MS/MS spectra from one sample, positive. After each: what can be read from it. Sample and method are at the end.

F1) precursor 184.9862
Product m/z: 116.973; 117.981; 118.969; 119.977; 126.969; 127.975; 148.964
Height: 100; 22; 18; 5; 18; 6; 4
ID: Likely inorganic or metal-containing ion. Confidence 0.80. Elutes at 702 s.

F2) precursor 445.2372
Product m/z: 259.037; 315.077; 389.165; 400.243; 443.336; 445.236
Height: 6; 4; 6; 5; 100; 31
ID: Tentative composition C20H39NaO7P+. This scan alone may not settle the call. Some main peaks are unassigned, so the spectrum may be mixed. Elutes at 701 s.

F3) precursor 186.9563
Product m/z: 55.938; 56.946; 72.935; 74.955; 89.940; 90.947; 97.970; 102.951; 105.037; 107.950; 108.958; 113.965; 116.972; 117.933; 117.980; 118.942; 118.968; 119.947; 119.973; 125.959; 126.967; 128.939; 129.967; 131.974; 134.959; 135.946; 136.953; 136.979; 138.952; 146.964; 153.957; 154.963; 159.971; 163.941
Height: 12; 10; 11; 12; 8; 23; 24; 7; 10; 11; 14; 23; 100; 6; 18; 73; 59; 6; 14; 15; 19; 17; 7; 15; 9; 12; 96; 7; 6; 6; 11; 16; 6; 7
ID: Likely inorganic or metal-containing ion. Confidence 0.80. Elutes at 748 s.

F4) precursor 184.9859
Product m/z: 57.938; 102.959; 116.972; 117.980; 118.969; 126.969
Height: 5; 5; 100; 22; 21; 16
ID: Likely inorganic or metal-containing ion. Confidence 0.80. Elutes at 700 s.

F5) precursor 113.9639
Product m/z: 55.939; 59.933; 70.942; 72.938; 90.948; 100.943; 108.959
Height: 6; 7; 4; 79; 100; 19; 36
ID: Likely inorganic or metal-containing ion. Confidence 0.80. Elutes at 744 s.

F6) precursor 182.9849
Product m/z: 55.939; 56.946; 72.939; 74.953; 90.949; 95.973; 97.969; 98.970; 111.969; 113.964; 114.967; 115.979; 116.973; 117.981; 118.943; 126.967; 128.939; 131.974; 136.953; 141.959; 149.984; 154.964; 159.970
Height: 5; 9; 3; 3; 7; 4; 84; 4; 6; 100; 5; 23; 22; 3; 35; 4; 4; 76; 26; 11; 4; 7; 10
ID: Likely inorganic or metal-containing ion. Confidence 0.80. Elutes at 747 s.

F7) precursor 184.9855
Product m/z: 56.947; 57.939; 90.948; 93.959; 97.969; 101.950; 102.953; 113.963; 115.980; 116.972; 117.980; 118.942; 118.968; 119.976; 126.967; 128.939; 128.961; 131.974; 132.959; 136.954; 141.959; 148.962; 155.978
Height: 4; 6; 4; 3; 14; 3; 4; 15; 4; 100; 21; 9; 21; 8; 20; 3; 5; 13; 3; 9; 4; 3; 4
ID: Likely inorganic or metal-containing ion. Confidence 0.80. Elutes at 735 s.

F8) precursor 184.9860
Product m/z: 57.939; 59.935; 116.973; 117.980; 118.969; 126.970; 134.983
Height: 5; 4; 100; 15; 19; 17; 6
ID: Likely inorganic or metal-containing ion. Confidence 0.80. Elutes at 698 s.

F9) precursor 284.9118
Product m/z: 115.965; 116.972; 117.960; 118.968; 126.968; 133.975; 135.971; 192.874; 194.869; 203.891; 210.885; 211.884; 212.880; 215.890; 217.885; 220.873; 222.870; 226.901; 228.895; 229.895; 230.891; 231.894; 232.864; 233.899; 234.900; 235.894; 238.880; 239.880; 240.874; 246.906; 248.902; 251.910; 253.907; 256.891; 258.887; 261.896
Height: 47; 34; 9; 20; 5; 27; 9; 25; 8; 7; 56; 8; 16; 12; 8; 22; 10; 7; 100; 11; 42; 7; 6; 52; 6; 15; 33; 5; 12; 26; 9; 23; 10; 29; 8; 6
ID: Likely inorganic or metal-containing ion. Confidence 0.80. Elutes at 698 s.

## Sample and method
Sample origin: Homo sapiens
Instrument: maXis
Preparation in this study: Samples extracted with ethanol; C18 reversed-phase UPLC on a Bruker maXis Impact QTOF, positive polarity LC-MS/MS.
Method: C18 RP-UPLC maXis Impact positive mode
Material: skin swab
Clinical group: healthy late preterm infant
